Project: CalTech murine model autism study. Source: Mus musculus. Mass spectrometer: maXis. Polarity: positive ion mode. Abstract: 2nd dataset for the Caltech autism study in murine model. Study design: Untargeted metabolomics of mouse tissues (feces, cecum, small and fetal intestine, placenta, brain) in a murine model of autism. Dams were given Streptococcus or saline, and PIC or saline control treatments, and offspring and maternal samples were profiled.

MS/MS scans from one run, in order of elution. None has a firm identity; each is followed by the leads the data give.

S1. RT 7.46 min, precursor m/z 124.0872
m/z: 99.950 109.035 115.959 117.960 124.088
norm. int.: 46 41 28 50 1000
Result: Ion formula probably C6H10N3+.

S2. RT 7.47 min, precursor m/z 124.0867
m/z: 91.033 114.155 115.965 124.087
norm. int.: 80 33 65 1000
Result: Ion C6H10N3+, likely [M+H]+ of C6H9N3; structure open.

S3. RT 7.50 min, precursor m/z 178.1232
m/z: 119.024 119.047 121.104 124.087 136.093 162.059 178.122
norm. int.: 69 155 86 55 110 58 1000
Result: Ion formula probably C11H16NO+. This scan alone may not settle the call.

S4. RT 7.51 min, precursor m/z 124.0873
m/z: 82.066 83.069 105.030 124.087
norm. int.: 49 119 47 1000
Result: Ion formula probably C6H10N3+.

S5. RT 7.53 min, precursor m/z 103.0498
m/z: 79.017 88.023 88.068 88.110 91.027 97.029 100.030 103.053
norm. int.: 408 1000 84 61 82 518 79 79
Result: Ion formula probably C3H7N2O2+. This scan alone may not settle the call. Some main peaks are unassigned, so the spectrum may be mixed.

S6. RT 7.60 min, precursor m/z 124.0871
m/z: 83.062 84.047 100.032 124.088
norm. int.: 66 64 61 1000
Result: Ion formula probably C6H10N3+.

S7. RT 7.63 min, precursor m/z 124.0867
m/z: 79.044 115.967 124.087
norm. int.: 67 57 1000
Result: Ion formula probably C6H10N3+. This scan alone may not settle the call.

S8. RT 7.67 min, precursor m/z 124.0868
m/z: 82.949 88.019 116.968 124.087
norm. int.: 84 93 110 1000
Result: Ion formula probably C6H10N3+.

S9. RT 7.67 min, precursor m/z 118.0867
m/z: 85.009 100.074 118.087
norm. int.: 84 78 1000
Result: Ion formula probably C5H12NO2+. This scan alone may not settle the call.

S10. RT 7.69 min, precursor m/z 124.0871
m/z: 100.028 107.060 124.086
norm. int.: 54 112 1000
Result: Ion C6H10N3+, likely [M+H]+ of C6H9N3; structure open. Class: Diazines. This scan alone may not settle the call. Estimated probability 0.88.
Chance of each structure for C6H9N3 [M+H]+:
2-amino-4,6-dimethylpyrimidine, Cc1cc(C)nc(N)n1 0.45
2,5-dimethylpyrimidin-4-amine, Cc1ncc(C)c(N)n1 0.04
something else 0.51
Fragment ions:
124.086: C6H10N3+ (precursor)
107.060: C6H7N2+

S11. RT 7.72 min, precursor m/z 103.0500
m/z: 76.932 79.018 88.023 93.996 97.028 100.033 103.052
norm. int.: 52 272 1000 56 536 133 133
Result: Ion formula probably C3H7N2O2+. This scan alone may not settle the call. Some main peaks are unassigned, so the spectrum may be mixed.

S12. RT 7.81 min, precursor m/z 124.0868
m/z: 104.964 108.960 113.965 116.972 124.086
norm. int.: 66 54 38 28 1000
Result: Ion formula probably C6H10N3+.

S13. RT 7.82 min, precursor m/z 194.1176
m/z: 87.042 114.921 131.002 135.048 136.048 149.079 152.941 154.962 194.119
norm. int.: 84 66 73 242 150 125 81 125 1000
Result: Ion formula probably C11H16NO2+.

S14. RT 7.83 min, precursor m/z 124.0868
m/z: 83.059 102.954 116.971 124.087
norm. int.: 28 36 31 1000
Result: Ion formula probably C6H10N3+.

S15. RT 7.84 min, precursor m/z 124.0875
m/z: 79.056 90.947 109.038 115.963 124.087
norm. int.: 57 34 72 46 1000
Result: Ion formula probably C6H10N3+.

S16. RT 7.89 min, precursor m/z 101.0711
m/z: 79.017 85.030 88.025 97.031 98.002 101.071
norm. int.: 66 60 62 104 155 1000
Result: Ion C4H9N2O+, likely [M+H]+ of C4H8N2O; structure open.

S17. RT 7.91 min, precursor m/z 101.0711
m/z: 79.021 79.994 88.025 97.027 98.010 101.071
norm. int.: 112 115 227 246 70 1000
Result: Ion formula probably C4H9N2O+. This scan alone may not settle the call.

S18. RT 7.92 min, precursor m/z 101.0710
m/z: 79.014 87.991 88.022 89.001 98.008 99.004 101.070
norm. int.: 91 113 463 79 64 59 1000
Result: Ion formula C4H9N2O+; adduct and structure open. This scan alone may not settle the call.

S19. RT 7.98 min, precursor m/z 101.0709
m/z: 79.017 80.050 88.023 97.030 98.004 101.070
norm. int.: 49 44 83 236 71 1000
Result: Ion formula probably C4H9N2O+. This scan alone may not settle the call.

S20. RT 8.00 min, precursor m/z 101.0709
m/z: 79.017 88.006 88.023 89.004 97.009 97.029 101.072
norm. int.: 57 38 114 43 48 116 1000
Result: Ion C4H9N2O+, likely [M+H]+ of C4H8N2O; structure open.

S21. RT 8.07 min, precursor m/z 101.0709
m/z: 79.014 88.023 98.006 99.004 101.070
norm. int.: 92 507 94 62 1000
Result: Ion C4H9N2O+, likely [M+H]+ of C4H8N2O; structure open.

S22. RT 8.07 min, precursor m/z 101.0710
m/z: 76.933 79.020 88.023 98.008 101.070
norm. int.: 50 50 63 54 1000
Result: Ion C4H9N2O+, likely [M+H]+ of C4H8N2O; structure open.

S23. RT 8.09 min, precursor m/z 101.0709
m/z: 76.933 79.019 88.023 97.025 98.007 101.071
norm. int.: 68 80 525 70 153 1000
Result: Ion C4H9N2O+, likely [M+H]+ of C4H8N2O; structure open.

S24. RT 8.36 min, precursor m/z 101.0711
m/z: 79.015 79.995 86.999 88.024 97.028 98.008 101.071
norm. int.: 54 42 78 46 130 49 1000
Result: Ion formula probably C4H9N2O+. This scan alone may not settle the call.

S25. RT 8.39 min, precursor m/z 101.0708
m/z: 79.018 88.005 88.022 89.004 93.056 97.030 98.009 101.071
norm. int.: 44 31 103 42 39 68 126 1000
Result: Ion formula probably C4H9N2O+. This scan alone may not settle the call.

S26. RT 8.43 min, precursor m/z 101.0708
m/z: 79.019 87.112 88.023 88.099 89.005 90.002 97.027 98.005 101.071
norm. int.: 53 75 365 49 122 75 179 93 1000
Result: Ion C4H9N2O+, likely [M+H]+ of C4H8N2O; structure open.

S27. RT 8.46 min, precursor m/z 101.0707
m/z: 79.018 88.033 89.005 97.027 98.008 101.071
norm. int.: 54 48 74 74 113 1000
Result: Ion C4H9N2O+, likely [M+H]+ of C4H8N2O; structure open.

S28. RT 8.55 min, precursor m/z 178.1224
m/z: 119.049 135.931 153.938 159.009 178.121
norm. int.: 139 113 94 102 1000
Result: Ion formula C11H16NO+; adduct and structure open.

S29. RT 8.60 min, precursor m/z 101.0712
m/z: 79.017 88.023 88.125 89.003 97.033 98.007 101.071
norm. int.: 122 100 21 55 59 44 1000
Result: Ion formula probably C4H9N2O+. This scan alone may not settle the call.

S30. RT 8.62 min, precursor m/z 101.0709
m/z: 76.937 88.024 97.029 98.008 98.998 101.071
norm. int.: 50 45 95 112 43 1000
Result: Ion C4H9N2O+, likely [M+H]+ of C4H8N2O; structure open.
